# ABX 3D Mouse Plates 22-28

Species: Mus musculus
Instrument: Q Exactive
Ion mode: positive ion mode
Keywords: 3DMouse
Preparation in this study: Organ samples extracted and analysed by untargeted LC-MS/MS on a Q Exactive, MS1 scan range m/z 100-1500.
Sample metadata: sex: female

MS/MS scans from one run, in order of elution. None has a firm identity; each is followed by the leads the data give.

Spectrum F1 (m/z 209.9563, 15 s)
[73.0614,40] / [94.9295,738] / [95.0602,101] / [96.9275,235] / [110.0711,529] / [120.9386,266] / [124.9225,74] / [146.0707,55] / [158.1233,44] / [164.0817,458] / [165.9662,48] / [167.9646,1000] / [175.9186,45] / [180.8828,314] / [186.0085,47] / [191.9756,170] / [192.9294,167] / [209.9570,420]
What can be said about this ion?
Reads as inorganic or metal-containing ion. (p = 0.80)

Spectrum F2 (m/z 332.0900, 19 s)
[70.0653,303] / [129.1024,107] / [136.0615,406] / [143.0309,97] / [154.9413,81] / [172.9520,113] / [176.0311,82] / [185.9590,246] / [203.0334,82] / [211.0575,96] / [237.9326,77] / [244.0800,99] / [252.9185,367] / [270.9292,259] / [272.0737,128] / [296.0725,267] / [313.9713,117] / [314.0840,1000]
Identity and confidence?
Fragments with one fitting formula: 136.0615 C5H6N5+, 129.1024 C6H13N2O+, 70.0653 C4H8N+.

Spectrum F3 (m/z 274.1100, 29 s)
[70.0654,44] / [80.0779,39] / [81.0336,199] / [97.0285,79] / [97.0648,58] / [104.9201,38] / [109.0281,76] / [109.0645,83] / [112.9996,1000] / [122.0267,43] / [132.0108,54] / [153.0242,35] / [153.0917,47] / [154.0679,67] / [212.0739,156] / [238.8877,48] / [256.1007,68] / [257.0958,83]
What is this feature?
Fragments with one fitting formula: 109.0645 C7H9O+, 109.0281 C6H5O2+, 97.0648 C6H9O+, 97.0285 C5H5O2+, 81.0336 C5H5O+.

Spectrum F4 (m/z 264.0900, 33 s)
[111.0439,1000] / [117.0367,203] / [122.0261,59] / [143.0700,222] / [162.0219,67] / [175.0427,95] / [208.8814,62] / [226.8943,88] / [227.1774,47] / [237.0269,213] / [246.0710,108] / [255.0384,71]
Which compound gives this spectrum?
Tentative formulas, best first: C10H18NO5S+ (score 0.26, explains 55%). Fragments with one fitting formula: 143.0700 C7H11O3+, 111.0439 C6H7O2+.

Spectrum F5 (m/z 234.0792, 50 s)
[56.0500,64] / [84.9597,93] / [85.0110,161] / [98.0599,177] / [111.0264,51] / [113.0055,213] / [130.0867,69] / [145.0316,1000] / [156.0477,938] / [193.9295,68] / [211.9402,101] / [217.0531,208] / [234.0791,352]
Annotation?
Likely formula C9H15NO4S ([M+H]+, ion C9H16NO4S+). Class: Carboxylic acids and derivatives. This scan alone may not settle the call. (p = 0.90).
Ranked candidates for C9H15NO4S [M+H]+: COC(=O)CCCC1NC(C(=O)O)CS1 (in silico), p=10%; COC1COCCC12NC(C(=O)O)CS2, p=6%; COC(=O)CCC1(C)NC(C(=O)O)CS1 (in silico), p=4%; something else, p=80%
Peak formulas, by exact mass: 234.0791 = C9H16NO4S+ (precursor); 217.0531 = C9H13O4S+ (NH3 lost); 156.0477 = C7H10NOS+ (C2H6O3 lost); 145.0316 = C6H9O2S+ (C3H7NO2 lost); 130.0867 = C6H12NO2+; 113.0055 = C5H5OS+; 111.0264 = C6H7S+; 98.0599 = C5H8NO+; 85.0110 = C4H5S+; 56.0500 = C3H6N+

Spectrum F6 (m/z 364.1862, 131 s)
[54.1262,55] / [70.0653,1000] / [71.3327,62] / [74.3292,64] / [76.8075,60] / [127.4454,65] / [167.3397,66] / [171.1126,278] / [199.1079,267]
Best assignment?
Likely formula C18H25N3O5 ([M+H]+, ion C18H26N3O5+). (p = 0.88).
Ranked candidates for C18H25N3O5 [M+H]+: Pro-Thr-Phe, CC(O)C(NC(=O)C1CCCN1)C(=O)NC(Cc1ccccc1)C(=O)O, p=13%; O=C(O)C(Cc1ccccc1)NC(=O)C(CCO)NC(=O)C1CCCN1 (in silico), p=11%; Thr-Pro-Phe, CC(O)C(N)C(=O)N1CCCC1C(=O)NC(Cc1ccccc1)C(=O)O, p=10%; something else, p=66%
Peak formulas, by exact mass: 199.1079 = C9H15N2O3+; 171.1126 = C8H15N2O2+; 70.0653 = C4H8N+

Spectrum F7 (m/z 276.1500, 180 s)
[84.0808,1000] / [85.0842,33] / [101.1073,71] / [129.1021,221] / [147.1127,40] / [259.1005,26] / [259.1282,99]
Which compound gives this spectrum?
Fragments with one fitting formula: 129.1021 C6H13N2O+, 101.1073 C5H13N2+, 84.0808 C5H10N+.

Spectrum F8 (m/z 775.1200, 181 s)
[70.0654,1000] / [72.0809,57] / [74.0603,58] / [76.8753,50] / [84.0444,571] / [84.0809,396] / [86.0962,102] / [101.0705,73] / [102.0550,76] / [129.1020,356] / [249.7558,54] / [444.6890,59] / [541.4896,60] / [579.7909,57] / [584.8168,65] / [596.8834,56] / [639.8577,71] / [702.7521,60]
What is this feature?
Fragments with one fitting formula: 129.1020 C6H13N2O+, 102.0550 C4H8NO2+, 101.0705 C4H9N2O+, 86.0962 C5H12N+, 84.0809 C5H10N+, 84.0444 C4H6NO+, 74.0603 C3H8NO+, 72.0809 C4H10N+, 70.0654 C4H8N+.

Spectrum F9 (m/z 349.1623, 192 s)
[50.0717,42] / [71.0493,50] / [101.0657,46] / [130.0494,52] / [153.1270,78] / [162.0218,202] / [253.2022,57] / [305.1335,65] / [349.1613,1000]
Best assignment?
Fragments with one fitting formula: 153.1270 C10H17O+, 130.0494 C5H8NO3+, 71.0493 C4H7O+.

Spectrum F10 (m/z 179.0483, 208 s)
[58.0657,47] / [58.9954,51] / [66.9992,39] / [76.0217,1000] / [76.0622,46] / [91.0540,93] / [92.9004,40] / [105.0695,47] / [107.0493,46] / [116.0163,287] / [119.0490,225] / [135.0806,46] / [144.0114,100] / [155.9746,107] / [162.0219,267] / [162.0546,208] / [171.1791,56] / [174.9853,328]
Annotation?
Likely Cys-gly, NC(CS)C(=O)NCC(=O)O or a close isomer (C5H10N2O3S, [M+H]+). Class: Carboxylic acids and derivatives. (p = 0.76).
Ranked candidates for C5H10N2O3S [M+H]+: Cys-gly, NC(CS)C(=O)NCC(=O)O, p=42%; something else, p=58%
Peak formulas, by exact mass: 162.0219 = C5H8NO3S+ (NH3 lost); 144.0114 = C5H6NO2S+ (H2O + NH3 lost); 116.0163 = C4H6NOS+ (CH5NO2 lost); 76.0217 = C2H6NS+; 58.9954 = C2H3S+; 58.0657 = C3H8N+

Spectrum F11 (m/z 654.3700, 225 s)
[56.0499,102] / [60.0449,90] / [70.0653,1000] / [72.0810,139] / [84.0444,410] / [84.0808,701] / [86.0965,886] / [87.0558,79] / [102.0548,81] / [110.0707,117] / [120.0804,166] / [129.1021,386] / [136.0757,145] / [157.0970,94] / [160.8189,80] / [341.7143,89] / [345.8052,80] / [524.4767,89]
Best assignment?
Tentative formulas, best first: C31H52N5O10+ (score 0.09, explains 77%). Fragments with one fitting formula: 157.0970 C7H13N2O2+, 136.0757 C8H10NO+, 129.1021 C6H13N2O+, 120.0804 C8H10N+, 110.0707 C5H8N3+, 102.0548 C4H8NO2+, 86.0965 C5H12N+, 84.0808 C5H10N+, 84.0444 C4H6NO+, 72.0810 C4H10N+, 70.0653 C4H8N+, 60.0449 C2H6NO+, 56.0499 C3H6N+.

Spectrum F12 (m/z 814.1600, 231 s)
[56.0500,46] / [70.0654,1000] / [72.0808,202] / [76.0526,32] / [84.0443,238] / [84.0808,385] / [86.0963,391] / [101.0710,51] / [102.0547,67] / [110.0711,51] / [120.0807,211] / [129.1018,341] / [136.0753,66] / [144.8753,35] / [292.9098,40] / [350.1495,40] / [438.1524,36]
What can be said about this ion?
Fragments with one fitting formula: 136.0753 C8H10NO+, 129.1018 C6H13N2O+, 120.0807 C8H10N+, 110.0711 C5H8N3+, 102.0547 C4H8NO2+, 101.0710 C4H9N2O+, 86.0963 C5H12N+, 84.0808 C5H10N+, 84.0443 C4H6NO+, 72.0808 C4H10N+, 70.0654 C4H8N+.

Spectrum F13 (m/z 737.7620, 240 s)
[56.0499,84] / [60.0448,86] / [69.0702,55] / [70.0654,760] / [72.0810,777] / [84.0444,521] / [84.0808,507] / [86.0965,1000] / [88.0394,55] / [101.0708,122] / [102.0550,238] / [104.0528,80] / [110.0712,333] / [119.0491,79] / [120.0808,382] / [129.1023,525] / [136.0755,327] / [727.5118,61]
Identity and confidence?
Tentative formulas, best first: C51H97N2+ (score 0.25, explains 47%). Fragments with one fitting formula: 136.0755 C8H10NO+, 129.1023 C6H13N2O+, 120.0808 C8H10N+, 110.0712 C5H8N3+, 102.0550 C4H8NO2+, 101.0708 C4H9N2O+, 88.0394 C3H6NO2+, 86.0965 C5H12N+, 84.0808 C5H10N+, 84.0444 C4H6NO+, 72.0810 C4H10N+, 70.0654 C4H8N+, 69.0702 C5H9+, 60.0448 C2H6NO+, 56.0499 C3H6N+.

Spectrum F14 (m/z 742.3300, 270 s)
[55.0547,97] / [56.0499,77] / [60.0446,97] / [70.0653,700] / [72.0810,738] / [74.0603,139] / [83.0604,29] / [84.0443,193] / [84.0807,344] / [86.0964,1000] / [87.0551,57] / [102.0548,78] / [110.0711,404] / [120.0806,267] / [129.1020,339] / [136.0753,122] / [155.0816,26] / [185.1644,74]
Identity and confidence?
Fragments with one fitting formula: 136.0753 C8H10NO+, 129.1020 C6H13N2O+, 120.0806 C8H10N+, 110.0711 C5H8N3+, 102.0548 C4H8NO2+, 87.0551 C3H7N2O+, 86.0964 C5H12N+, 84.0807 C5H10N+, 84.0443 C4H6NO+, 74.0603 C3H8NO+, 72.0810 C4H10N+, 70.0653 C4H8N+, 60.0446 C2H6NO+, 56.0499 C3H6N+, 55.0547 C4H7+.

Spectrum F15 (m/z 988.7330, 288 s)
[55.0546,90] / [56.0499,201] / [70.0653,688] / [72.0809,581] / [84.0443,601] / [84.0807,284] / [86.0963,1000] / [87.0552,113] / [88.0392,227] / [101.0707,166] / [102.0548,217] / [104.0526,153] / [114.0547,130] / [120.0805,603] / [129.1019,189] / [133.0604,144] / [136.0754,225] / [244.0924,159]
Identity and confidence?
Fragments with one fitting formula: 136.0754 C8H10NO+, 129.1019 C6H13N2O+, 120.0805 C8H10N+, 114.0547 C5H8NO2+, 102.0548 C4H8NO2+, 101.0707 C4H9N2O+, 88.0392 C3H6NO2+, 87.0552 C3H7N2O+, 86.0963 C5H12N+, 84.0807 C5H10N+, 84.0443 C4H6NO+, 72.0809 C4H10N+, 70.0653 C4H8N+, 56.0499 C3H6N+, 55.0546 C4H7+.

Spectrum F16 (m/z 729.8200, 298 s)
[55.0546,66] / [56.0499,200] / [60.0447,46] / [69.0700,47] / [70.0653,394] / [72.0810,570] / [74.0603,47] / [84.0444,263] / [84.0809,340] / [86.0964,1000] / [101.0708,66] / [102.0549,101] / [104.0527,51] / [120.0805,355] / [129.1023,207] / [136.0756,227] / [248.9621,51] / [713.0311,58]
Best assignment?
Fragments with one fitting formula: 136.0756 C8H10NO+, 129.1023 C6H13N2O+, 120.0805 C8H10N+, 102.0549 C4H8NO2+, 101.0708 C4H9N2O+, 86.0964 C5H12N+, 84.0809 C5H10N+, 84.0444 C4H6NO+, 72.0810 C4H10N+, 70.0653 C4H8N+, 56.0499 C3H6N+, 55.0546 C4H7+.

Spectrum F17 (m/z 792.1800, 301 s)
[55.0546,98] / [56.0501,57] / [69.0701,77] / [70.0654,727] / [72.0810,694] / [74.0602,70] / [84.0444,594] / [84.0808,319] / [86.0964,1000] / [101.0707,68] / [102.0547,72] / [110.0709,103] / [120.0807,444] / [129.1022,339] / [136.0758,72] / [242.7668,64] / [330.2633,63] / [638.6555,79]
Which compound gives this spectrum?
Fragments with one fitting formula: 136.0758 C8H10NO+, 129.1022 C6H13N2O+, 120.0807 C8H10N+, 110.0709 C5H8N3+, 102.0547 C4H8NO2+, 101.0707 C4H9N2O+, 86.0964 C5H12N+, 84.0808 C5H10N+, 84.0444 C4H6NO+, 74.0602 C3H8NO+, 72.0810 C4H10N+, 70.0654 C4H8N+, 69.0701 C5H9+, 55.0546 C4H7+.

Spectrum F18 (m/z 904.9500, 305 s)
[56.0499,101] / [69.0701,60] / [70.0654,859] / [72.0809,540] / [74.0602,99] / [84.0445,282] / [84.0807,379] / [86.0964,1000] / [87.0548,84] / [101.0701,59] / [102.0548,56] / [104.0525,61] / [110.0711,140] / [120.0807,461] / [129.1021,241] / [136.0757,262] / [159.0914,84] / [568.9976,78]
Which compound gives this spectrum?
Fragments with one fitting formula: 159.0914 C10H11N2+, 136.0757 C8H10NO+, 129.1021 C6H13N2O+, 120.0807 C8H10N+, 110.0711 C5H8N3+, 102.0548 C4H8NO2+, 87.0548 C3H7N2O+, 86.0964 C5H12N+, 84.0807 C5H10N+, 84.0445 C4H6NO+, 74.0602 C3H8NO+, 72.0809 C4H10N+, 70.0654 C4H8N+, 69.0701 C5H9+, 56.0499 C3H6N+.

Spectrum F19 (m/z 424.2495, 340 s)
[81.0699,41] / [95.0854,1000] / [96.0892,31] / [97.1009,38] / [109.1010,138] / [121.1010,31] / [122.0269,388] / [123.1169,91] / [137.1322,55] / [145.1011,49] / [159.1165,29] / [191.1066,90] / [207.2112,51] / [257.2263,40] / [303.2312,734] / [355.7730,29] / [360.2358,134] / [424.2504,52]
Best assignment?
Ion formula probably C23H38NO4S+. (p = 0.75).
Peak formulas, by exact mass: 424.2504 = C23H38NO4S+ (precursor); 360.2358 = C22H34NOS+ (CH2O2 + H2O lost); 303.2312 = C20H31O2+; 257.2263 = C19H29+; 207.2112 = C15H27+; 191.1066 = C12H15O2+; 145.1011 = C11H13+; 137.1322 = C10H17+; 123.1169 = C9H15+; 122.0269 = C3H8NO2S+; 109.1010 = C8H13+; 95.0854 = C7H11+; 81.0699 = C6H9+

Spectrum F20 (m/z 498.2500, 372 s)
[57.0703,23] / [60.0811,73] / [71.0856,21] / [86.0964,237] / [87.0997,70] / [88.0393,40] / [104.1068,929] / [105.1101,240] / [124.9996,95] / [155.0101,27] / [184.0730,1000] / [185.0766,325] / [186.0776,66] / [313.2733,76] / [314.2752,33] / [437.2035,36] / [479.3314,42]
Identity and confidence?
Fragments with one fitting formula: 104.1068 C5H14NO+, 86.0964 C5H12N+, 60.0811 C3H10N+.

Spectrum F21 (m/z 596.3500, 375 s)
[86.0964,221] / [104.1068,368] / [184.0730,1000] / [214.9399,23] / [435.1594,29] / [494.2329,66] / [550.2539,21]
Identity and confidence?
Fragments with one fitting formula: 104.1068 C5H14NO+, 86.0964 C5H12N+.

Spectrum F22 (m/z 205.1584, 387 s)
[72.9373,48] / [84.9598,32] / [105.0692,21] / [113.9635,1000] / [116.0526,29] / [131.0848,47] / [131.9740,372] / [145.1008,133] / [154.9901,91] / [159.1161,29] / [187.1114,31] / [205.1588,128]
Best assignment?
The ion is C14H21O+. Much of the strong signal is not assigned to this ion.

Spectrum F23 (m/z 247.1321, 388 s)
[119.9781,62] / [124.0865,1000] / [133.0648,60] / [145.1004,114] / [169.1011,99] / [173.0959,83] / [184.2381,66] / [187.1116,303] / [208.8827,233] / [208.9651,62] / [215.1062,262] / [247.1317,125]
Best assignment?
Ion formula probably C15H19O3+. Much of the strong signal is not assigned to this ion.

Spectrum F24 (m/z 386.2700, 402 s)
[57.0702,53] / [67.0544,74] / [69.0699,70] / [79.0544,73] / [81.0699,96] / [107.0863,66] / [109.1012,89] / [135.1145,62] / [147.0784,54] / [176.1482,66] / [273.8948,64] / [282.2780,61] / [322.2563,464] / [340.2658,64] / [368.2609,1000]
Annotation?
Tentative formulas, best first: C21H40NO3S+ (score 0.36, explains 75%). Fragments with one fitting formula: 109.1012 C8H13+, 81.0699 C6H9+, 79.0544 C6H7+, 69.0699 C5H9+, 67.0544 C5H7+, 57.0702 C4H9+.

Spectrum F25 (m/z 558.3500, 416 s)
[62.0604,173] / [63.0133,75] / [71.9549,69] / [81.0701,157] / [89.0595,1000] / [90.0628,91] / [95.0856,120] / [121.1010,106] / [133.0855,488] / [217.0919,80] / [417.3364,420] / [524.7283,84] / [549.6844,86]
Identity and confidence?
Fragments with one fitting formula: 133.0855 C6H13O3+, 121.1010 C9H13+, 95.0856 C7H11+, 89.0595 C4H9O2+, 81.0701 C6H9+, 62.0604 C2H8NO+.
